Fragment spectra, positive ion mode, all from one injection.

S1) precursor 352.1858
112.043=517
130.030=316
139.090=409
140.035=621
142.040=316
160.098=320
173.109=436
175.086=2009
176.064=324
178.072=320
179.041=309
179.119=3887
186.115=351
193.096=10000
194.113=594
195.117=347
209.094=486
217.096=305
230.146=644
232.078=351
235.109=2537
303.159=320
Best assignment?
Tentative composition C17H26N3O5+. Estimated probability 0.79. Retention 7.4 min.
Assigned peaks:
175.086 C10H11N2O+
193.096 C10H13N2O2+
194.113 C6H16N3O4+
235.109 C15H13N3+•

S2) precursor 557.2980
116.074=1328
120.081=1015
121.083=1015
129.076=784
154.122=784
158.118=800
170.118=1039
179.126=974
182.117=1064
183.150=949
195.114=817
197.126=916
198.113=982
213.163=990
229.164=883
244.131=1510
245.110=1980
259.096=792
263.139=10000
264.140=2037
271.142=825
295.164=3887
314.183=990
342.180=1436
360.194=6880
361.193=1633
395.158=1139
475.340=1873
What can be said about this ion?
Likely formula C29H40N4O7 ([M+H]+, ion C29H41N4O7+). A better scan would help confirm this. Estimated probability 0.85. Retention 7.4 min.
Assigned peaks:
129.076 C4H9N4O+
154.122 C9H16NO+
170.118 C9H16NO2+
179.126 C8H19O4+
182.117 C10H16NO2+
213.163 C16H21+
245.110 C5H17N4O7+
263.139 C14H19N2O3+
271.142 C16H19N2O2+
295.164 C15H23N2O4+
342.180 C19H24N3O3+
360.194 C24H26NO2+
395.158 C22H23N2O5+

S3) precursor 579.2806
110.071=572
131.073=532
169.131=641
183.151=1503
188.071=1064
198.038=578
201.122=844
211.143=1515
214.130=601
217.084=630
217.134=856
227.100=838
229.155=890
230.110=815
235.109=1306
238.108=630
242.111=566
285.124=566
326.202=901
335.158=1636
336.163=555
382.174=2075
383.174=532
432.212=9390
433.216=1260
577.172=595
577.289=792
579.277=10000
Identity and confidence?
Tentative composition C29H40N4NaO7+. This ion alone may not settle the call. Estimated probability 0.63. Retention 7.4 min.
Assigned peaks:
110.071 C5H8N3+
169.131 C7H18N2NaO+
188.071 C11H10NO2+
198.038 C8H8NO5+
201.122 C9H17N2O3+
211.143 C11H19N2O2+
214.130 C11H17N3Na+
217.134 C13H17N2O+
227.100 C8H16N2NaO4+
230.110 C7H17N3NaO4+
235.109 C15H16NaO+
238.108 C12H16NO4+
242.111 C8H17N3NaO4+
579.277 C29H40N4NaO7+ precursor

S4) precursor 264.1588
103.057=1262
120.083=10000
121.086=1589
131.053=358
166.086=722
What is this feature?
Tentative composition C15H22NO3+. This spectrum alone may not be enough to confirm it. Some main peaks are unassigned, so the spectrum may be mixed. Retention 7.6 min.

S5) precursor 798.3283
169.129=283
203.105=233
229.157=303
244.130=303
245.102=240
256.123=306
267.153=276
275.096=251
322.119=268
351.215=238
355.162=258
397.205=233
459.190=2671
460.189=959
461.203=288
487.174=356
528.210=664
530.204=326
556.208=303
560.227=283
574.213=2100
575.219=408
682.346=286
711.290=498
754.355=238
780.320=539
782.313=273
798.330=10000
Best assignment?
Likely formula C35H49N7O13 ([M+Na]+, ion C35H49N7NaO13+). This ion alone may not settle the call. Estimated probability 0.86. Retention 7.7 min.
Assigned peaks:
203.105 C13H15O2+
256.123 C6H18N5O6+
711.290 C32H44N6NaO11+ (C3H5NO2 lost)
798.330 C35H49N7NaO13+ precursor

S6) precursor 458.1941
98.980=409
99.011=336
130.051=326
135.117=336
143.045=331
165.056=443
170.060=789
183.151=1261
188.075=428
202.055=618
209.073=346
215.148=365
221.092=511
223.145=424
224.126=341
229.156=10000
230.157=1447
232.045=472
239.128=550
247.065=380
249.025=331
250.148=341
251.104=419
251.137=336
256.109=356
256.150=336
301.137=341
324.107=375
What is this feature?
Tentative composition C20H32N3O7S+. Estimated probability 0.60. Retention 8.1 min.
Assigned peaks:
170.060 C11H8NO+
221.092 C11H13N2O3+
229.156 C14H19N3+•
232.045 C8H10NO7+
239.128 C13H19O4+

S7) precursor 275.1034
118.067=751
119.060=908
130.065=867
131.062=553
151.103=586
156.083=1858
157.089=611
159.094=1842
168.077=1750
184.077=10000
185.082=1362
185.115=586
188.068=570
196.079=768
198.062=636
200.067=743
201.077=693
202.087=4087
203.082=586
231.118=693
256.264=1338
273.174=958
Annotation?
Tentative composition C14H15N2O4+. A better scan would help confirm this. Retention 8.2 min.

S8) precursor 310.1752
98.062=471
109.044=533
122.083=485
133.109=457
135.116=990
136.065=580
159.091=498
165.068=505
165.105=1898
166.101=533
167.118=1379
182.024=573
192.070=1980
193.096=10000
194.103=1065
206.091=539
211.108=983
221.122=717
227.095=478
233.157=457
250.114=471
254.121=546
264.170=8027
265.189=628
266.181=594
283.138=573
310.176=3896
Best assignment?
Likely formula C15H23N3O4 ([M+H]+, ion C15H24N3O4+). Class: Carboxylic acids and derivatives. A better scan would help confirm this. Estimated probability 0.93. Retention 8.4 min.
Assigned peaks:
135.116 C10H15+
159.091 C10H11N2+
167.118 C9H15N2O+
193.096 C10H13N2O2+
206.091 C10H12N3O2+
211.108 C10H15N2O3+ (C5H9NO lost)
264.170 C14H22N3O2+ (CH2O2 lost)
310.176 C15H24N3O4+ precursor

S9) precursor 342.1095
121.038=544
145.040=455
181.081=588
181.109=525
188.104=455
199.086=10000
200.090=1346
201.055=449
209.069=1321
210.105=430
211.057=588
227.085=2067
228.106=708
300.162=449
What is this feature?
Likely formula C17H15N3O5 ([M+H]+, ion C17H16N3O5+). A better scan would help confirm this. Estimated probability 0.79. Retention 8.4 min.
Candidates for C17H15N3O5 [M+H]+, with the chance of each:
Cc1nc(C(=O)NC(CC(=O)O)C(=O)O)cc2c1[nH]c1ccccc12 (in silico), p=0.15
something else, p=0.85
Assigned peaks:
121.038 C6H5N2O+
145.040 C8H5N2O+
199.086 C12H11N2O+
201.055 C12H9O3+
209.069 C13H9N2O+

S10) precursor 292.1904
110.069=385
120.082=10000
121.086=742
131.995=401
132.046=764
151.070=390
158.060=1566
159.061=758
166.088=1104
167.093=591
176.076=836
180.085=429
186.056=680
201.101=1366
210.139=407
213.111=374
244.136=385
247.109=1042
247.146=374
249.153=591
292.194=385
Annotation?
Composition C17H26NO3+; not identified further. A better scan would help confirm this. Retention 8.5 min.

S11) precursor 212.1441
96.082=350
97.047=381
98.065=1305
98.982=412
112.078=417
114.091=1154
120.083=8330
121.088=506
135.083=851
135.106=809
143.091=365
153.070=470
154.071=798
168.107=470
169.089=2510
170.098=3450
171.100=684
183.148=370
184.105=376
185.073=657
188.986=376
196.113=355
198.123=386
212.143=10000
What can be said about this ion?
Composition C15H18N+; not identified further. A better scan would help confirm this. Some main peaks are unassigned, so the spectrum may be mixed. Retention 8.8 min.

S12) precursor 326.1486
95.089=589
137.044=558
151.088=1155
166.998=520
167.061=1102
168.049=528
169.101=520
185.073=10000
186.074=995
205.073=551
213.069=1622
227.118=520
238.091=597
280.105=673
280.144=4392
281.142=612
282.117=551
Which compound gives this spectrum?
Composition C18H20N3O3+; not identified further. A better scan would help confirm this. Retention 8.9 min.

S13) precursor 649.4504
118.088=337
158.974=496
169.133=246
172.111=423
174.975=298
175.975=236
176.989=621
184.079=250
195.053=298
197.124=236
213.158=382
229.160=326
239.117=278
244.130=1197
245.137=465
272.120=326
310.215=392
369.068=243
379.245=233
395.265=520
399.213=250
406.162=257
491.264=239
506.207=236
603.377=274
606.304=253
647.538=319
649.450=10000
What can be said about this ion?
Tentative composition C32H66NaO11+. This ion alone may not settle the call. Retention 9.0 min.

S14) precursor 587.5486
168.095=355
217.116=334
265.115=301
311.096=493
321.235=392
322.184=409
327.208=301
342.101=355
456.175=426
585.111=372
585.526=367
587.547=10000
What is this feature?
Composition C36H72N2NaO2+; not identified further. This ion alone may not settle the call. Retention 9.2 min.

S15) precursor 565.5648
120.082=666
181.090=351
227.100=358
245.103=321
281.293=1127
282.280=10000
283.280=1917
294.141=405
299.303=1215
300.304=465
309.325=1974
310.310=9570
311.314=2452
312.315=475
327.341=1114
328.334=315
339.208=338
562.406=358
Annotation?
[M+H]+ of C36H72N2O2; probably N-[2-(hexadecanoylamino)ethyl]octadecanamide, CCCCCCCCCCCCCCCCCC(=O)NCCNC(=O)CCCCCCCCCCCCCCC or a near isomer. Class: Fatty Acyls. A better scan would help confirm this. Estimated probability 0.73. Retention 9.3 min.
Candidates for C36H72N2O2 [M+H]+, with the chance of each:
N-[2-(hexadecanoylamino)ethyl]octadecanamide, CCCCCCCCCCCCCCCCCC(=O)NCCNC(=O)CCCCCCCCCCCCCCC, p=0.73
something else, p=0.27
Assigned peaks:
281.293 C18H37N2+
282.280 C18H36NO+
309.325 C20H41N2+
310.310 C20H40NO+

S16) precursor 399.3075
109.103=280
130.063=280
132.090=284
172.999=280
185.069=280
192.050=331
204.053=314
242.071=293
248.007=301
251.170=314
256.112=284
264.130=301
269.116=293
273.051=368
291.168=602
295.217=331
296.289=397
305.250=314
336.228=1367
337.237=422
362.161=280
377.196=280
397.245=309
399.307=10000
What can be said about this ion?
Tentative composition C21H44NaO5+. This ion alone may not settle the call. Retention 9.3 min.

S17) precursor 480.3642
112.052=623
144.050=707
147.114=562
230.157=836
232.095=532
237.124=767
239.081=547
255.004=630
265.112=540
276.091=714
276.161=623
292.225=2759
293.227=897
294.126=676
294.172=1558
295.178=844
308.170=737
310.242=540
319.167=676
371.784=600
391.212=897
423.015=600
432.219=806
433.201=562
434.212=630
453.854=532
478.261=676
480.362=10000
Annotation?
Composition C26H51NNaO5+; not identified further. This ion alone may not settle the call. Retention 9.3 min.

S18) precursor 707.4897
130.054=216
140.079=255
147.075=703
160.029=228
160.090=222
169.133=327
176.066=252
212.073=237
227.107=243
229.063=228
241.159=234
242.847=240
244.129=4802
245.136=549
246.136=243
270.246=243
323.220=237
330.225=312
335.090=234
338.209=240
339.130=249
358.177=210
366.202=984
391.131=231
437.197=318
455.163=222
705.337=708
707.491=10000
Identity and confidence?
Tentative composition C35H72NaO12+. This ion alone may not settle the call. Estimated probability 0.73. Retention 9.4 min.
Assigned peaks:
227.107 C15H15O2+
437.197 C17H34NaO11+
707.491 C35H72NaO12+ precursor

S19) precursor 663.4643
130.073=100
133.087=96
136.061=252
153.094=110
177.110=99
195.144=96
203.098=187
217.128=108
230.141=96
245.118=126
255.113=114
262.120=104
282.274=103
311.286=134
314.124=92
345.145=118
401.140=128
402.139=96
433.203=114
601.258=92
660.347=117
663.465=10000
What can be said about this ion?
Tentative composition C33H68NaO11+. This ion alone may not settle the call. Retention 9.4 min.

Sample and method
Organism or sample type: Staphylococcus aureus
MS platform: maXis
Method: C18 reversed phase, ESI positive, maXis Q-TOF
Treatment: monoculture
Medium: BHI liquid medium
Strain: JE2
Setting: anaerobic culture
Material: culture supernatant XAD16 extract
Dataset: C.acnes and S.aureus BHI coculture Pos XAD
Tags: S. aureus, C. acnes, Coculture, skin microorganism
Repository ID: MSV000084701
